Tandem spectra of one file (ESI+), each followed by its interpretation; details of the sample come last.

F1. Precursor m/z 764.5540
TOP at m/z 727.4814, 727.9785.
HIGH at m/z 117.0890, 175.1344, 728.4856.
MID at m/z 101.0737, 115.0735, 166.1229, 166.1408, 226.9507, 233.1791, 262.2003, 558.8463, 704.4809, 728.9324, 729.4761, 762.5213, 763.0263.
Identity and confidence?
Ion formula probably C44H79NO7P+. This scan alone may not settle the call. Retention 515 s.

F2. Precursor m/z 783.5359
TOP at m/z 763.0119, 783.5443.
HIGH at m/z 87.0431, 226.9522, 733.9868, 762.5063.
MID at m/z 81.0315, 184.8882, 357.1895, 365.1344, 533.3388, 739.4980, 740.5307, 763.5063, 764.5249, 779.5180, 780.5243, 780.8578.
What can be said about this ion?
Losses from the precursor: HNCO to 740.5307. Small ions: 87.0431 C4H7O2+. Retention 531 s.

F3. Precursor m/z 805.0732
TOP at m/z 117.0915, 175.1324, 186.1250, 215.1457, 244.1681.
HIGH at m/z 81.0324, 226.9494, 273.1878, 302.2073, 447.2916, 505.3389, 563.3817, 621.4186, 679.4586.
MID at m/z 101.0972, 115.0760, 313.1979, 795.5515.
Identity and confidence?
Small ions: 117.0915 C6H13O2+, 115.0760 C6H11O2+. Retention 524 s.

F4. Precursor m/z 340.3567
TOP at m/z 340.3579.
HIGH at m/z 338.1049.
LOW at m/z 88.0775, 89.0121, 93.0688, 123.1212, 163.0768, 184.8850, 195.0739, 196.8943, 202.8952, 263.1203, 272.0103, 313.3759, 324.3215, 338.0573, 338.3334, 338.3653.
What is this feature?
Ion formula probably C22H46NO+. This scan alone may not settle the call. Retention 513 s.

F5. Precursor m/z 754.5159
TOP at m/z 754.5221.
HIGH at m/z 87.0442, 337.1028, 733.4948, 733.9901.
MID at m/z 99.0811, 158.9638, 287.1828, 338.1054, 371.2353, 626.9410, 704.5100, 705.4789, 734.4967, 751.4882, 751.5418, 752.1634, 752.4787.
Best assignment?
Small ions: 99.0811 C6H11O+, 87.0442 C4H7O2+. Retention 523 s.

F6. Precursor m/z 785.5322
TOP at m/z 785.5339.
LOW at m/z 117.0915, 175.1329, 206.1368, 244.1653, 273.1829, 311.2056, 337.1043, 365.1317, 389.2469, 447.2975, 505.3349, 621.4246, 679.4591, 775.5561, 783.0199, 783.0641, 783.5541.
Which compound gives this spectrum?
Small ions: 117.0915 C6H13O2+. Retention 518 s.

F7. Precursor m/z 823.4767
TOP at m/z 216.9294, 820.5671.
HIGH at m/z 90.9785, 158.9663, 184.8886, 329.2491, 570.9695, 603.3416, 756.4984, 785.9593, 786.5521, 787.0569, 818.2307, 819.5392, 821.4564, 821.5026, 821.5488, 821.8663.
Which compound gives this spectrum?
Ion formula probably C42H72NaO14+. This scan alone may not settle the call. Retention 524 s.

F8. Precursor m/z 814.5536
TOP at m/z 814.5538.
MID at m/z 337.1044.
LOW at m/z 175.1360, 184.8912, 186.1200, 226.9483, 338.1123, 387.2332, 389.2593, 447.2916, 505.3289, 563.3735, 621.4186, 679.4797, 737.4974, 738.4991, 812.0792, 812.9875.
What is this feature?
Tentatively the lipid PS 36:0 (C42H82NO10P, [M+Na]+). This scan alone may not settle the call. Retention 529 s.
Peaks:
  814.5538 precursor
  738.4991 C39H74NNaO8P+
  505.3289 C26H50O7P+
  175.1360 C12H17N+•

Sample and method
Sample origin: Homo sapiens
MS platform: maXis
Material: feces
Title: Danone fermentation study
Tags: fecal, fermentation, fermented foods
MassIVE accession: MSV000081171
